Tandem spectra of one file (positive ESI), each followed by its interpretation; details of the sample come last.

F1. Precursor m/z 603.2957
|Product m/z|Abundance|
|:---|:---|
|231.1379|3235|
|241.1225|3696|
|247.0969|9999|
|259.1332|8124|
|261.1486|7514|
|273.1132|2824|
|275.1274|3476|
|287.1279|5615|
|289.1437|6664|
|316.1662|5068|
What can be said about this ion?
Not annotated. Eluted at 430 s.

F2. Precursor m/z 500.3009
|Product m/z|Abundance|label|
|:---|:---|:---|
|172.9547|331||
|177.0914|6801|C11H13O2+|
|178.0935|474||
|193.0866|2126|C11H13O3+|
|219.1384|9999|C14H19O2+|
|219.1598|490|C11H23O4+|
|220.1416|823||
|247.1337|2878|C15H19O3+|
|278.9948|432||
|470.0432|312||
Identity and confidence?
Tentative composition C29H42NO6+. (p = 0.62). Eluted at 404 s.

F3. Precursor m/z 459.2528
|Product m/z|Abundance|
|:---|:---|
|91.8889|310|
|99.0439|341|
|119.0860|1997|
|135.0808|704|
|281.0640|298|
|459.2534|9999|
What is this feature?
Small ions: 135.0808 C9H11O+, 119.0860 C9H11+, 99.0439 C5H7O2+. Formula candidates: C30H35O4+ 0.45. Eluted at 453 s.

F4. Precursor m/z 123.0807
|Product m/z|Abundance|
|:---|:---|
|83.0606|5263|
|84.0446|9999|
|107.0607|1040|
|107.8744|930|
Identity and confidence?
Tentative composition C8H11O+. A better scan would help confirm this. Much of the strong signal is not assigned to this ion. Eluted at 452 s.

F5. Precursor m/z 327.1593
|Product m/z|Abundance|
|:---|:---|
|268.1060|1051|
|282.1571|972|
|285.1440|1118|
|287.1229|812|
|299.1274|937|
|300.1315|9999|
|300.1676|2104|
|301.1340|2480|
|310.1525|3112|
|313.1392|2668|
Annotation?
Reads as metal adduct ion. (p = 0.55). Eluted at 408 s.

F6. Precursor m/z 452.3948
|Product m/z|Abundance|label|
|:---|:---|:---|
|89.0599|9999||
|133.0863|8075||
|134.0894|262||
|151.0970|536|C6H15O4+|
|177.1125|757||
|195.1231|520|C8H19O5+|
|239.1493|1965|C10H23O6+|
Best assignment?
Likely CCCCCCCCCCCCCCOCCOCCOCCOCCOCCO or a close isomer (C24H50O6, [M+NH4]+). Likely class: Organooxygen compounds. (p = 0.74). Eluted at 425 s.
Candidates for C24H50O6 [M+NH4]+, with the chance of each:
- CCCCCCCCCCCCCCOCCOCCOCCOCCOCCO (74%)
- none of these (26%)

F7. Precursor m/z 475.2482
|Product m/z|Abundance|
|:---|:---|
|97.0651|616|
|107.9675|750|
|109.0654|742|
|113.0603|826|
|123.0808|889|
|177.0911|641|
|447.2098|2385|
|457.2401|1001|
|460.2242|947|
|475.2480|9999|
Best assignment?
Tentative composition C30H35O5+. This ion alone may not settle the call. Eluted at 445 s.

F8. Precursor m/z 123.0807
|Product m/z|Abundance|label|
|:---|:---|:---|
|67.0547|216|C5H7+|
|81.0703|120|C6H9+|
|95.0854|153|C7H11+|
|106.0402|137||
|117.0832|130||
|123.0808|9999||
What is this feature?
Likely formula C8H10O ([M+H]+, ion C8H11O+). (p = 0.76). Eluted at 448 s.
Candidates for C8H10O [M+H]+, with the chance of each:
- tetracyclo[5.1.0.01,3.04,6]octan-5-ol, OC1C2C1C1CC13CC23 (18%)
- 1,2,3,5-tetrahydropentalen-2-ol, OC1CC2=CCC=C2C1 (6%)
- 5-oxatetracyclo[5.2.0.01,3.04,6]nonane, C1CC23CC2C2OC2C13 (6%)
- none of these (70%)

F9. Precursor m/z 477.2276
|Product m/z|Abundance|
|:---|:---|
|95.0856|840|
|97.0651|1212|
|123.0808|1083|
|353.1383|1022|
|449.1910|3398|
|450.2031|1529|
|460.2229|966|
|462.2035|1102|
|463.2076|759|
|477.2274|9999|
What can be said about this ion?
Small ions: 97.0651 C6H9O+, 95.0856 C7H11+. Eluted at 424 s.

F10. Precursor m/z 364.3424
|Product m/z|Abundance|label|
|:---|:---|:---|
|57.0704|303||
|71.0858|330||
|89.0599|9999||
|107.0707|451|C4H11O3+|
|133.0864|1695||
|151.0968|8656|C6H15O4+|
|152.1006|257||
Annotation?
Tentatively 2-[2-(2-tetradecoxyethoxy)ethoxy]ethanol, CCCCCCCCCCCCCCOCCOCCOCCO or a related isomer (C20H42O4, [M+NH4]+). Likely class: Organooxygen compounds. (p = 0.59). Eluted at 428 s.
Candidates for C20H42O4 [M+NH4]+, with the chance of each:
- 2-[2-(2-tetradecoxyethoxy)ethoxy]ethanol, CCCCCCCCCCCCCCOCCOCCOCCO (59%)
- none of these (41%)

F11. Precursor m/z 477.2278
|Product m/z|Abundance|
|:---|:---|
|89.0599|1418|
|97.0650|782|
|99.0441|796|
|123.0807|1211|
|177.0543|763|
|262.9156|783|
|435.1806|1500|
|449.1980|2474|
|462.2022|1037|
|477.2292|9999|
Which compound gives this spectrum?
Mass differences fit C2H4 to 449.1980, C3H6 to 435.1806. Formula candidates: C29H33O6+ 0.58. Assuming C29H33O6+: fragments: 449.1980 C27H29O6+, 435.1806 C26H27O6+, 177.0543 C10H9O3+, 99.0441 C5H7O2+, 97.0650 C6H9O+. Eluted at 415 s.

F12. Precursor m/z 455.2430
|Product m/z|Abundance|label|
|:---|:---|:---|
|177.0913|8363|C11H13O2+|
|178.0945|615||
|190.9545|229||
|191.1073|609|C12H15O2+|
|193.0865|3586|C11H13O3+|
|219.1383|9999|C14H19O2+|
|220.1415|593||
|247.1335|1659|C15H19O3+|
Best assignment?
Tentative composition C27H35O6+. (p = 0.62). Eluted at 406 s.

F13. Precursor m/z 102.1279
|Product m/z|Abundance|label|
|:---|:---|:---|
|58.0657|320|C3H8N+|
|59.0609|1205||
|60.0450|114||
|72.0812|193|C4H10N+|
|74.0968|1345|C4H12N+|
|102.1279|9999|C6H16N+ precursor|
What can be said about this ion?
Tentatively Triethylamine, CCN(CC)CC (C6H15N, [M+H]+). (p = 0.61). Eluted at 451 s.
Candidates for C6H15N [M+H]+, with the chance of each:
- Triethylamine, CCN(CC)CC (61%)
- hexylamine, CCCCCCN (3%)
- none of these (36%)

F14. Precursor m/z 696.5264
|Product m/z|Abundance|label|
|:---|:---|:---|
|81.0702|210||
|89.0599|1640|C4H9O2+|
|133.0863|779|C6H13O3+|
|309.2793|9999|C20H37O2+|
|310.2827|1231||
Best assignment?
Tentatively CCCCCCCCC=CCCCCCCCC(=O)OCCOCCOCCOCCOCCOCCOCCOCCOCCO or a related isomer (C36H70O11, [M+NH4]+). Likely class: Fatty Acyls. (p = 0.65). Eluted at 450 s.
Candidates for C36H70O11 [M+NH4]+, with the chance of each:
- CCCCCCCCC=CCCCCCCCC(=O)OCCOCCOCCOCCOCCOCCOCCOCCOCCO (65%)
- none of these (35%)

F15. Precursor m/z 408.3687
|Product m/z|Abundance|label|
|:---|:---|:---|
|71.0858|214||
|89.0599|9999||
|90.0632|218||
|107.0703|612|C4H11O3+|
|133.0863|5185||
|151.0963|864|C6H15O4+|
|177.1127|806||
|195.1233|4777|C8H19O5+|
Best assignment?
Tentatively 2-[2-[2-(2-tetradecoxyethoxy)ethoxy]ethoxy]ethanol, CCCCCCCCCCCCCCOCCOCCOCCOCCO or a related isomer (C22H46O5, [M+NH4]+). Likely class: Organooxygen compounds. (p = 0.65). Eluted at 427 s.
Candidates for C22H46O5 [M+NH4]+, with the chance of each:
- 2-[2-[2-(2-tetradecoxyethoxy)ethoxy]ethoxy]ethanol, CCCCCCCCCCCCCCOCCOCCOCCOCCO (65%)
- none of these (35%)

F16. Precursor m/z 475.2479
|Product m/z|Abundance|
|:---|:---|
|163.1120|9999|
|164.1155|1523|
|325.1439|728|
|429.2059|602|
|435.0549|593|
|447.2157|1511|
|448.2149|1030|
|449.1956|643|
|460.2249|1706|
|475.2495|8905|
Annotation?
Small ions: 163.1120 C11H15O+. Formula candidates: C22H39N2O7S+ 0.37. Eluted at 428 s.

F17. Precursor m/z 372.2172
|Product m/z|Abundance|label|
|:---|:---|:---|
|299.1291|1142|C18H19O4+|
|300.1311|449||
|309.1488|448|C20H21O3+|
|327.1595|9999|C20H23O4+|
|328.1628|4885||
|329.1668|505||
Identity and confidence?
Tentative composition C22H30NO4+. (p = 0.69). Eluted at 408 s.

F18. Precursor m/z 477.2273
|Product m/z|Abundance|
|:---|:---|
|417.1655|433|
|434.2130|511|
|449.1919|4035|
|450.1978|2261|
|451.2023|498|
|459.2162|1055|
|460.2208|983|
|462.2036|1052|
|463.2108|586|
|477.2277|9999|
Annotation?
Mass differences fit H2O to 459.2162. Eluted at 418 s.

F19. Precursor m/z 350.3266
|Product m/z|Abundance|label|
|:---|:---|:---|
|57.0703|303||
|89.0599|9999||
|90.0633|737||
|107.0706|390||
|133.0864|1587||
|151.0969|7358|C6H15O4+|
|152.1005|779||
What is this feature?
Tentatively 2-[2-(2-tridecoxyethoxy)ethoxy]ethanol, CCCCCCCCCCCCCOCCOCCOCCO or a related isomer (C19H40O4, [M+NH4]+). Likely class: Organooxygen compounds. (p = 0.50). Eluted at 407 s.
Candidates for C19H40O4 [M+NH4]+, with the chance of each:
- 2-[2-(2-tridecoxyethoxy)ethoxy]ethanol, CCCCCCCCCCCCCOCCOCCOCCO (50%)
- 2-[2-(2-tridecan-2-yloxyethoxy)ethoxy]ethanol, CCCCCCCCCCCC(C)OCCOCCOCCO (9%)
- none of these (41%)

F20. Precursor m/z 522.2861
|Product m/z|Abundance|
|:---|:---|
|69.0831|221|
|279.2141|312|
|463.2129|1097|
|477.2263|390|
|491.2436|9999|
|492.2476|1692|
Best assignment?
Mass differences fit CH5N to 491.2436, C3H9N to 463.2129. Formula candidates: C31H40NO6+ 0.31. Eluted at 416 s.

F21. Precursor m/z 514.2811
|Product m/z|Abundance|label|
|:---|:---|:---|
|177.0915|7421|C11H13O2+|
|191.1070|646|C12H15O2+|
|219.1020|1058|C13H15O3+|
|219.1383|9999|C14H19O2+|
|220.1418|551||
|247.0969|646|C14H15O4+|
|247.1333|6894|C15H19O3+|
|248.1368|574||
|261.1487|589|C16H21O3+|
|289.1437|2942|C17H21O4+|
Which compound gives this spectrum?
Tentative composition C29H40NO7+. (p = 0.60). Eluted at 406 s.
Candidates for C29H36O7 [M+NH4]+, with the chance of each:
- CCCc1c(OCCCOc2ccc(C(C)=O)c(O)c2CC2CC2)ccc2c1OC(C(=O)OC)CC2 (4%)
- C=CCc1c(OCCCOc2ccc3c(c2CCC)OC(C(=O)OC)CC3)ccc(C(C)=O)c1OC (4%)
- CCCc1c(OCCCOc2ccc(C(C)=O)c(OC)c2CC2CC2)ccc2c1OC(C(=O)O)CC2 (3%)
- none of these (89%)

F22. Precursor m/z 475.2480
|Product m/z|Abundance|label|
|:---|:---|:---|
|99.0440|443|C5H7O2+|
|123.0809|442||
|404.1628|1261|C25H24O5+•|
|432.1878|1680||
|433.1952|597||
|447.2167|1326|C28H31O5+|
|448.2153|422||
|457.2383|617|C30H33O4+|
|460.2250|941|C29H32O5+•|
|475.2487|9999|C30H35O5+ precursor|
Annotation?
Tentative composition C30H35O5+. This ion alone may not settle the call. (p = 0.51). Eluted at 435 s.

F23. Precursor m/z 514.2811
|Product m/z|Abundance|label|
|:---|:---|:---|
|177.0913|7372|C11H13O2+|
|178.0947|1410||
|193.0865|725|C11H13O3+|
|219.1382|9999|C14H19O2+|
|220.1414|2854||
|247.0966|815|C14H15O4+|
|247.1331|5546|C15H19O3+|
|248.1368|1537||
|289.1437|2680|C17H21O4+|
|290.1469|716||
What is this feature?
Likely C=C(C)C(=O)OCCOCCOc1ccc(C(C)(C)c2ccc(OCCOC(=O)C(=C)C)cc2)cc1 or a close isomer (C29H36O7, [M+NH4]+). A better scan would help confirm this. (p = 0.80). Eluted at 406 s.
Candidates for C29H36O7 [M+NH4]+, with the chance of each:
- C=C(C)C(=O)OCCOCCOc1ccc(C(C)(C)c2ccc(OCCOC(=O)C(=C)C)cc2)cc1 (36%)
- none of these (64%)

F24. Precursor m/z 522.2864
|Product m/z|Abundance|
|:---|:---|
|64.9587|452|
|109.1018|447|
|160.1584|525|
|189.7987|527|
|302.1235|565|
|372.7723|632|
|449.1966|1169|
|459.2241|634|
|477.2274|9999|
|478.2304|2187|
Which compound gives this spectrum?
Formula candidates: C31H40NO6+ 0.36. Eluted at 427 s.

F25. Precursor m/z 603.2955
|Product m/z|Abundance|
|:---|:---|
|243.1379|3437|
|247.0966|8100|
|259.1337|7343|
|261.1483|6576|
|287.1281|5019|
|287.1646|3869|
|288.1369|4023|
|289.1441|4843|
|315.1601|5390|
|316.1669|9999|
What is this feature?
Formula candidates: C36H43O8+ 0.83. Top candidate: [M+H]+ of C36H42O8. Assuming C36H43O8+: assigned ions: 315.1601 C19H23O4+, 289.1441 C17H21O4+, 287.1646 C18H23O3+, 287.1281 C17H19O4+, 261.1483 C16H21O3+, 259.1337 C16H19O3+, 247.0966 C14H15O4+, 243.1379 C16H19O2+. Eluted at 437 s.

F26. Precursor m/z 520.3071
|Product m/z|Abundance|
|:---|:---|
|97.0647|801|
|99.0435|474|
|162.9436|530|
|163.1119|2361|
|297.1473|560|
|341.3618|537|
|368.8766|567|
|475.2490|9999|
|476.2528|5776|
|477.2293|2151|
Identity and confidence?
Mass differences fit C2H7N to 475.2490. Small ions: 163.1119 C11H15O+, 97.0647 C6H9O+. Eluted at 429 s.

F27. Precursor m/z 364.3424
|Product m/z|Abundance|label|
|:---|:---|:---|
|71.0857|312||
|89.0599|9999||
|90.0632|876||
|107.0703|445|C4H11O3+|
|133.0866|1188||
|151.0968|6772|C6H15O4+|
|152.0999|631||
|163.0638|215||
|168.1266|238||
|190.7855|260||
Annotation?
Tentatively 2-[2-(2-tetradecoxyethoxy)ethoxy]ethanol, CCCCCCCCCCCCCCOCCOCCOCCO or a related isomer (C20H42O4, [M+NH4]+). Likely class: Organooxygen compounds. (p = 0.59). Eluted at 428 s.
Candidates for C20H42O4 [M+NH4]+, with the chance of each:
- 2-[2-(2-tetradecoxyethoxy)ethoxy]ethanol, CCCCCCCCCCCCCCOCCOCCOCCO (59%)
- none of these (41%)

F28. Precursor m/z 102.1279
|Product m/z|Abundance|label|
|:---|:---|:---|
|58.0656|373|C3H8N+|
|59.0609|1075||
|60.0450|104||
|72.0811|272|C4H10N+|
|74.0968|1395|C4H12N+|
|94.8896|67||
|102.1280|9999|C6H16N+ precursor|
Best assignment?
Tentatively Triethylamine, CCN(CC)CC (C6H15N, [M+H]+). Likely class: Organonitrogen compounds. (p = 0.67). Eluted at 441 s.
Candidates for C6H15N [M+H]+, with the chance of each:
- Triethylamine, CCN(CC)CC (67%)
- none of these (33%)

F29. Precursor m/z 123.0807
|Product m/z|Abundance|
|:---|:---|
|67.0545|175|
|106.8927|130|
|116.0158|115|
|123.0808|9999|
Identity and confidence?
Composition C8H11O+; not identified further. Possibly formed in the source. Eluted at 422 s.

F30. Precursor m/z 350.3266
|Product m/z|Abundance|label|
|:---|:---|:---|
|57.0706|211||
|89.0599|9999||
|107.0707|320||
|133.0862|1617||
|151.0968|8046|C6H15O4+|
|152.0999|289||
|250.2273|201||
|263.8033|203||
Annotation?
Tentatively 2-[2-(2-tridecoxyethoxy)ethoxy]ethanol, CCCCCCCCCCCCCOCCOCCOCCO or a related isomer (C19H40O4, [M+NH4]+). Likely class: Organooxygen compounds. (p = 0.50). Eluted at 407 s.
Candidates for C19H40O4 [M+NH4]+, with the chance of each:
- 2-[2-(2-tridecoxyethoxy)ethoxy]ethanol, CCCCCCCCCCCCCOCCOCCOCCO (50%)
- 2-[2-(2-tridecan-2-yloxyethoxy)ethoxy]ethanol, CCCCCCCCCCCC(C)OCCOCCOCCO (9%)
- none of these (41%)

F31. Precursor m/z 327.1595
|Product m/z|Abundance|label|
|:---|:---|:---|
|123.0418|414||
|123.0807|360||
|137.0579|313||
|281.1519|233||
|299.1277|1710|C18H19O4+|
|299.1639|679|C19H23O3+|
|300.1314|362||
|309.1492|619|C20H21O3+|
|312.1354|598|C19H20O4+•|
|327.1593|9999|C20H23O4+ precursor|
What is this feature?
Likely formula C20H22O4 ([M+H]+, ion C20H23O4+). (p = 0.88). Eluted at 416 s.
Candidates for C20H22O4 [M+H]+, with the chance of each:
- Uncinatone, CC1=C(C)C2=CC(=O)c3c(O)c4c(c(O)c3C2(C)CC1)OC(C)C4 (10%)
- none of these (90%)

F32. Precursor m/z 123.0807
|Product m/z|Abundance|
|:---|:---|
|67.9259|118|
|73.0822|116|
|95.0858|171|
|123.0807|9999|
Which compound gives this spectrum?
Composition C8H11O+; not identified further. Eluted at 432 s.

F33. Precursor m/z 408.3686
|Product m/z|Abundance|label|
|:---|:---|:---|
|71.0860|230||
|89.0599|9999||
|90.0635|766||
|107.0705|792|C4H11O3+|
|133.0863|5317||
|134.0898|563||
|151.0972|959|C6H15O4+|
|177.1122|789||
|195.1234|4882|C8H19O5+|
|196.1270|584||
Annotation?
Tentatively 2-[2-[2-(2-tetradecoxyethoxy)ethoxy]ethoxy]ethanol, CCCCCCCCCCCCCCOCCOCCOCCOCCO or a related isomer (C22H46O5, [M+NH4]+). Likely class: Organooxygen compounds. (p = 0.65). Eluted at 427 s.
Candidates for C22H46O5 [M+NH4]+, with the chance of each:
- 2-[2-[2-(2-tetradecoxyethoxy)ethoxy]ethoxy]ethanol, CCCCCCCCCCCCCCOCCOCCOCCOCCO (65%)
- none of these (35%)

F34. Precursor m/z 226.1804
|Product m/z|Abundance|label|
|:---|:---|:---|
|67.0547|2010|C5H7+|
|69.0703|2617|C5H9+|
|81.0702|3964|C6H9+|
|83.0858|3864|C6H11+|
|95.0857|9999|C7H11+|
|97.1015|2392|C7H13+|
|109.1015|6005|C8H13+|
|119.0857|1814|C9H11+|
|133.1015|1996|C10H13+|
|175.1486|5522||
Best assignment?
Tentative composition C13H24NO2+. (p = 0.85). Eluted at 443 s.

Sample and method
Species: Homo sapiens
Acquired on: Q Exactive
This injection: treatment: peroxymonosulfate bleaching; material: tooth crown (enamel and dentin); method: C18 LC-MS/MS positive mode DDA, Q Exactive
Project: phase 3 300 human teeth samples
Keywords: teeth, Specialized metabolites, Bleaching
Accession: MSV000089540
